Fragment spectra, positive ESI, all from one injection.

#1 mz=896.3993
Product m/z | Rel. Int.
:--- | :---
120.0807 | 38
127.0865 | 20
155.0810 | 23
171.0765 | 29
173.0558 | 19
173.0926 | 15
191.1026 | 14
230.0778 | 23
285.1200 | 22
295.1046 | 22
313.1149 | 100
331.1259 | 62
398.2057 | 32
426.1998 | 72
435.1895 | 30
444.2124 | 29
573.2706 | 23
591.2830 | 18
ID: Low-mass fragments fit 173.0558 C6H9N2O4+, 171.0765 C7H11N2O3+, 155.0810 C7H11N2O2+, 127.0865 C6H11N2O+, 120.0807 C8H10N+. Retention 4.3 min.

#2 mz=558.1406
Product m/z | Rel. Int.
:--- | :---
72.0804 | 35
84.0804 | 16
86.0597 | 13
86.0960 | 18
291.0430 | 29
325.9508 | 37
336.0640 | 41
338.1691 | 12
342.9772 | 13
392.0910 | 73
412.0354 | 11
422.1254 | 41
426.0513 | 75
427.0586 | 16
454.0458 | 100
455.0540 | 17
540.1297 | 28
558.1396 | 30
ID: Neutral losses: H2O to 540.1297. Low-mass fragments fit 86.0960 C5H12N+, 86.0597 C4H8NO+, 84.0804 C5H10N+, 72.0804 C4H10N+. Retention 4.0 min.

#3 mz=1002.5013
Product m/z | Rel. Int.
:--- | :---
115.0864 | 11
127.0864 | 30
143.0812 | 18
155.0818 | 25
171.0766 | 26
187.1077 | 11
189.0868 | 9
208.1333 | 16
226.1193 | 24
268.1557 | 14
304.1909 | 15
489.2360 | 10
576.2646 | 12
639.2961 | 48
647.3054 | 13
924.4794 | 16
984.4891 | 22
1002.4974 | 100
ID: Neutral losses: H2O to 984.4891. Low-mass fragments fit 171.0766 C7H11N2O3+, 155.0818 C7H11N2O2+, 143.0812 C6H11N2O2+, 127.0864 C6H11N2O+, 115.0864 C5H11N2O+. Retention 4.2 min.

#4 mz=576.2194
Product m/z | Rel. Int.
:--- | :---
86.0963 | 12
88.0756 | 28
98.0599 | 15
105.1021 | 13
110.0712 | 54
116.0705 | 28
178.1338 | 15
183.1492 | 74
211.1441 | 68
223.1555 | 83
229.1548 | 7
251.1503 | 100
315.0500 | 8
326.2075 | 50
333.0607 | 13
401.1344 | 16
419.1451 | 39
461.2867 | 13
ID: Low-mass fragments fit 116.0705 C5H10NO2+, 110.0712 C5H8N3+, 105.1021 C4H13N2O+, 98.0599 C5H8NO+, 88.0756 C4H10NO+, 86.0963 C5H12N+. Retention 3.9 min.

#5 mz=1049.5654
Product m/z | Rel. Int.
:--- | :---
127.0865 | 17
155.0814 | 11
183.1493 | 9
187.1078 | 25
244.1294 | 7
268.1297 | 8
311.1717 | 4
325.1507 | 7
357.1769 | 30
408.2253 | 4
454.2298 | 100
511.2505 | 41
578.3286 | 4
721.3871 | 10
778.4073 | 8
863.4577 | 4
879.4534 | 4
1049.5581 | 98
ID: Low-mass fragments fit 155.0814 C7H11N2O2+, 127.0865 C6H11N2O+. Retention 3.9 min.

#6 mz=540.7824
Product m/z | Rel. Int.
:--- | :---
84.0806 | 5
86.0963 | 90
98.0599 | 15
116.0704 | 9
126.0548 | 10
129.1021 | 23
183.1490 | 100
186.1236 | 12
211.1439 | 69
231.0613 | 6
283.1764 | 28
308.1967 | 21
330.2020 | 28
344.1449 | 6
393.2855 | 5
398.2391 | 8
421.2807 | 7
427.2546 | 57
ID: Low-mass fragments fit 129.1021 C6H13N2O+, 126.0548 C6H8NO2+, 116.0704 C5H10NO2+, 98.0599 C5H8NO+, 86.0963 C5H12N+, 84.0806 C5H10N+. Retention 3.8 min.

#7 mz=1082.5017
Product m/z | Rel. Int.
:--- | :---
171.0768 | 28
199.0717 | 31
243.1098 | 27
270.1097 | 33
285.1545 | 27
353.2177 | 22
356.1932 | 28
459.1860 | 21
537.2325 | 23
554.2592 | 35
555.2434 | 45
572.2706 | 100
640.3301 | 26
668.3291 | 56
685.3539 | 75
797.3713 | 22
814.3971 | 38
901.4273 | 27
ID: Low-mass fragments fit 171.0768 C7H11N2O3+. Retention 4.2 min.

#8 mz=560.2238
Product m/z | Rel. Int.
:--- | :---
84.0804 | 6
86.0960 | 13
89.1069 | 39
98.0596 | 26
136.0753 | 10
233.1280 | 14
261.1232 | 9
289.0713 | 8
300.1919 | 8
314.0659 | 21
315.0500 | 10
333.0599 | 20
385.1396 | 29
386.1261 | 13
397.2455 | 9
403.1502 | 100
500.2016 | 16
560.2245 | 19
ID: Neutral losses: C2H4O2 to 500.2016. Low-mass fragments fit 136.0753 C8H10NO+, 98.0596 C5H8NO+, 89.1069 C4H13N2+, 86.0960 C5H12N+, 84.0804 C5H10N+. Retention 4.0 min.

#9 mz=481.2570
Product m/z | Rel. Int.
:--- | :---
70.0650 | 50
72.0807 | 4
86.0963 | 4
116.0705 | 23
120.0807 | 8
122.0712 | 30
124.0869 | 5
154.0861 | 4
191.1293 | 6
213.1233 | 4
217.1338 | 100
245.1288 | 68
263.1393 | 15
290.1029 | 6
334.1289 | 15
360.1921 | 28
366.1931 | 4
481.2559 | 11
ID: Low-mass fragments fit 122.0712 C6H8N3+, 120.0807 C8H10N+, 116.0705 C5H10NO2+, 70.0650 C4H8N+. Retention 4.0 min.

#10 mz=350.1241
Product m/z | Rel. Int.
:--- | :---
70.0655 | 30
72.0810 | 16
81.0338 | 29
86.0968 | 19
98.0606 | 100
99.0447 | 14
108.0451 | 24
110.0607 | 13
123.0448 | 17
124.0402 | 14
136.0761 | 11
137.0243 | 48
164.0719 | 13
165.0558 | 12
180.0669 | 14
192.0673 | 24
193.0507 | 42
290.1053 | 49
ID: Low-mass fragments fit 86.0968 C5H12N+, 81.0338 C5H5O+, 72.0810 C4H10N+, 70.0655 C4H8N+. Retention 4.2 min.

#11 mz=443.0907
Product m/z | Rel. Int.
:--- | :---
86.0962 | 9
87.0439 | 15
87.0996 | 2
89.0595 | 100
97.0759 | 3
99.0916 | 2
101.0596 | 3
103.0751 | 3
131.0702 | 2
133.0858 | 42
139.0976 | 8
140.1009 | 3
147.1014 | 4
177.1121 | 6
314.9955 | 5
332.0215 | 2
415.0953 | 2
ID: Ranked ion formulas (unconfirmed): C21H19N2O7S+ (86% of fragment height). The first would be C21H18N2O7S as [M+H]+. If C21H19N2O7S+: fragment formulas: 89.0595 C4H9O2+, 87.0439 C4H7O2+. Retention 4.4 min.

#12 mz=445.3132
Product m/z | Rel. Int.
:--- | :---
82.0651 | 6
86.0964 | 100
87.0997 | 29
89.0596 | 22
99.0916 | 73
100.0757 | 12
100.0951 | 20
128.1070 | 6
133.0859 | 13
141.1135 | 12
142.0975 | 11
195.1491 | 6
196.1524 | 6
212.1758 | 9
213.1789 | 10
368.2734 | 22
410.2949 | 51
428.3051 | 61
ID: Ion C20H41N6O5+, likely [M+NH4]+ of C20H37N5O5; structure open. Retention 4.0 min.
Peaks: 82.0651 = C5H8N+; 86.0964 = C5H12N+; 99.0916 = C5H11N2+; 100.0757 = C5H10NO+; 128.1070 = C7H14NO+; 141.1135 = C6H13N4+; 142.0975 = C6H12N3O+; 195.1491 = C11H19N2O+; 212.1758 = C11H22N3O+
Chance of each structure for C20H37N5O5 [M+NH4]+: CC(=O)NC(CC(C)C)C(=O)NC(CC(C)C)C(=O)NC(C=O)CCCNC(N)=O 14%; something else 86%

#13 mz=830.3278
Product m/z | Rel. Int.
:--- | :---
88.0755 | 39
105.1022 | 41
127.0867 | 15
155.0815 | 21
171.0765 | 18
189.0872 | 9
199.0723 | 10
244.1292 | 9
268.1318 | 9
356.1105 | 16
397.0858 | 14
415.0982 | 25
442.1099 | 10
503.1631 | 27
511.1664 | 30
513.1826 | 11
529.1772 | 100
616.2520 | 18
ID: Low-mass fragments fit 171.0765 C7H11N2O3+, 155.0815 C7H11N2O2+, 127.0867 C6H11N2O+, 105.1022 C4H13N2O+, 88.0755 C4H10NO+. Retention 4.4 min.

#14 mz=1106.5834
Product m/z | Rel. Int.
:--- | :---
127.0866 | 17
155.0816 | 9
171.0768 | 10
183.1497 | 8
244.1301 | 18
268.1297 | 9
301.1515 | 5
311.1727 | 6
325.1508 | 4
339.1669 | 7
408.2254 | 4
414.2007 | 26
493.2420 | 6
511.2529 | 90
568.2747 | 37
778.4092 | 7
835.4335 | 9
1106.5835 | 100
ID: Low-mass fragments fit 171.0768 C7H11N2O3+, 155.0816 C7H11N2O2+, 127.0866 C6H11N2O+. Retention 3.9 min.

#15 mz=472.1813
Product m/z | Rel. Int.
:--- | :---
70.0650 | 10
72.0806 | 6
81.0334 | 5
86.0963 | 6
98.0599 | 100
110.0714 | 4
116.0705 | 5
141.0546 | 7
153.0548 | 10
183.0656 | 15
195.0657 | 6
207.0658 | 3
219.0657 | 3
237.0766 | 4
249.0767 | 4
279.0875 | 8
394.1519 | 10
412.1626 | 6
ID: Low-mass fragments fit 153.0548 C8H9O3+, 141.0546 C7H9O3+, 98.0599 C5H8NO+, 86.0963 C5H12N+, 72.0806 C4H10N+, 70.0650 C4H8N+. Retention 3.9 min.

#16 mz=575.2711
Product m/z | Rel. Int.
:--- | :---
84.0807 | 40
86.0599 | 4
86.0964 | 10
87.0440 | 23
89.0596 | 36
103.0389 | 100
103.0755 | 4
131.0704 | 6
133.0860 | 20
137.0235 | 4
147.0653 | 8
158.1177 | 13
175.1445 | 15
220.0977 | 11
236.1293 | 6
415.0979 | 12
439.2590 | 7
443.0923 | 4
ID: Low-mass fragments fit 158.1177 C8H16NO2+, 147.0653 C6H11O4+, 131.0704 C6H11O3+, 103.0389 C4H7O3+, 89.0596 C4H9O2+, 87.0440 C4H7O2+, 86.0964 C5H12N+, 84.0807 C5H10N+. Retention 4.6 min.

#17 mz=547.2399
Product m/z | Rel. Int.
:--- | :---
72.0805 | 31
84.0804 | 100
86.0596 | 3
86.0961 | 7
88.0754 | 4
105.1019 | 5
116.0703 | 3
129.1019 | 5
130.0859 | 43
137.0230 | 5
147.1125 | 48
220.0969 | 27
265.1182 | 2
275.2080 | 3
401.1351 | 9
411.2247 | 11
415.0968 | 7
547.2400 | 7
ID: Low-mass fragments fit 147.1125 C6H15N2O2+, 130.0859 C6H12NO2+, 86.0961 C5H12N+, 84.0804 C5H10N+, 72.0805 C4H10N+. Retention 4.3 min.

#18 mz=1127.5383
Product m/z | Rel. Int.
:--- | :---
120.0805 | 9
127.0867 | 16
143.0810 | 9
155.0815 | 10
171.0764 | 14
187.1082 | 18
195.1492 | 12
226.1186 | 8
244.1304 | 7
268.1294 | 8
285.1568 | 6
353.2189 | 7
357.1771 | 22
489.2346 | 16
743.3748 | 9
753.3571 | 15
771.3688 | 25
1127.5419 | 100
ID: Low-mass fragments fit 171.0764 C7H11N2O3+, 155.0815 C7H11N2O2+, 143.0810 C6H11N2O2+, 127.0867 C6H11N2O+, 120.0805 C8H10N+. Retention 4.2 min.

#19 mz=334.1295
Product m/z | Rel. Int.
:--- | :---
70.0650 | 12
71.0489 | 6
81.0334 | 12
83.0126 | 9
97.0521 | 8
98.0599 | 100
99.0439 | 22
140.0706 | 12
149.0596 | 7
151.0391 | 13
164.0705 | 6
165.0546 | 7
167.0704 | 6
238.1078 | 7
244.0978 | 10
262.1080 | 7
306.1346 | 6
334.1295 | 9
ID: Low-mass fragments fit 167.0704 C9H11O3+, 140.0706 C7H10NO2+, 99.0439 C5H7O2+, 98.0599 C5H8NO+, 83.0126 C4H3O2+, 81.0334 C5H5O+, 71.0489 C4H7O+, 70.0650 C4H8N+. Retention 4.2 min.

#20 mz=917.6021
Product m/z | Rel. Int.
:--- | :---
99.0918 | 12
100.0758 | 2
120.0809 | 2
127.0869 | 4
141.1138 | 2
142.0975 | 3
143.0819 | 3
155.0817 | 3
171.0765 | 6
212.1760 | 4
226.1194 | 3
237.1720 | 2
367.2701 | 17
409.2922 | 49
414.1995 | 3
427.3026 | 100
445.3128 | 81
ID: Low-mass fragments fit 171.0765 C7H11N2O3+, 99.0918 C5H11N2+. Retention 4.2 min.

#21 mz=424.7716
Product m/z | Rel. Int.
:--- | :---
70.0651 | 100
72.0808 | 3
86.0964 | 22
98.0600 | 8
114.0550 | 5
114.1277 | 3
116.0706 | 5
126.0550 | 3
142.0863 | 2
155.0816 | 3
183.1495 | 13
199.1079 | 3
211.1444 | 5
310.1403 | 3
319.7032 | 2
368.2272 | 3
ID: Low-mass fragments fit 116.0706 C5H10NO2+, 98.0600 C5H8NO+, 86.0964 C5H12N+, 70.0651 C4H8N+. Retention 4.0 min.

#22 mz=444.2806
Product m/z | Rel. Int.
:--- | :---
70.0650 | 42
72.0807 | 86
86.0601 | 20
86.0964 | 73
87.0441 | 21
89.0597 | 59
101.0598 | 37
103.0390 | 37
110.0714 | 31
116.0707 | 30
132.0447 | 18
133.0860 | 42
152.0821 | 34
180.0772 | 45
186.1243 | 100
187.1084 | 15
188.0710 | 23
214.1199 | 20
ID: Ion C20H38N5O6+, likely [M+H]+ of C20H37N5O6; structure open. This scan alone may not settle the call. Retention 3.9 min.
Peaks: 70.0650 = C4H8N+; 72.0807 = C4H10N+; 86.0601 = C4H8NO+; 86.0964 = C5H12N+; 87.0441 = C4H7O2+; 89.0597 = C4H9O2+; 101.0598 = C5H9O2+; 103.0390 = C4H7O3+; 110.0714 = C5H8N3+; 116.0707 = C5H10NO2+; 132.0447 = C8H6NO+; 152.0821 = C7H10N3O+; 180.0772 = C8H10N3O2+; 186.1243 = C8H16N3O2+; 187.1084 = C8H15N2O3+; 188.0710 = C11H10NO2+

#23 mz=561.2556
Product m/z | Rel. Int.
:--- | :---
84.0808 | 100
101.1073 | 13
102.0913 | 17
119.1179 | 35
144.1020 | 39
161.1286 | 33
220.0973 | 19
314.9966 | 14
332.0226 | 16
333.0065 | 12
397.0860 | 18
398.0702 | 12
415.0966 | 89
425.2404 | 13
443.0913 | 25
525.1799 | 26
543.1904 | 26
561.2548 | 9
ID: Low-mass fragments fit 161.1286 C7H17N2O2+, 144.1020 C7H14NO2+, 119.1179 C5H15N2O+, 102.0913 C5H12NO+, 101.1073 C5H13N2+, 84.0808 C5H10N+. Retention 4.4 min.

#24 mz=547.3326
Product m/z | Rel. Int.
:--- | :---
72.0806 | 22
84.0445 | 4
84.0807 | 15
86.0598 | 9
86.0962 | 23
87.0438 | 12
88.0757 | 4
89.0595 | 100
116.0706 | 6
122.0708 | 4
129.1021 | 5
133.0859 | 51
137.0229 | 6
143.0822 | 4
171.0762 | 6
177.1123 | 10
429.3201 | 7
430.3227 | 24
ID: Low-mass fragments fit 171.0762 C7H11N2O3+, 137.0229 C7H5O3+, 129.1021 C6H13N2O+, 116.0706 C5H10NO2+, 89.0595 C4H9O2+, 87.0438 C4H7O2+, 86.0962 C5H12N+, 86.0598 C4H8NO+, 84.0807 C5H10N+, 72.0806 C4H10N+. Retention 4.1 min.

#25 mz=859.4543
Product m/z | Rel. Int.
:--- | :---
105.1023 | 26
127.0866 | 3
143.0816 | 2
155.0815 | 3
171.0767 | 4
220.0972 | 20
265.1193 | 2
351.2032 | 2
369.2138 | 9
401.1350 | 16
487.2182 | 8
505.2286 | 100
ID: Best ion formula, uncertain: C36H63N10O14+. Another ion of the same compound would help confirm this. Retention 4.0 min.
Peaks: 105.1023 = C4H13N2O+; 171.0767 = C7H11N2O3+; 220.0972 = C12H14NO3+

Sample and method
Organism: Burkholderia
Instrument: Orbitrap ID-X
Preparation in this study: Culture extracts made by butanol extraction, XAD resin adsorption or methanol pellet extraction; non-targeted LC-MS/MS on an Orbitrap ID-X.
Method: Orbitrap ID-X LC-MS/MS
Extract: XAD resin
Medium: M9
Project: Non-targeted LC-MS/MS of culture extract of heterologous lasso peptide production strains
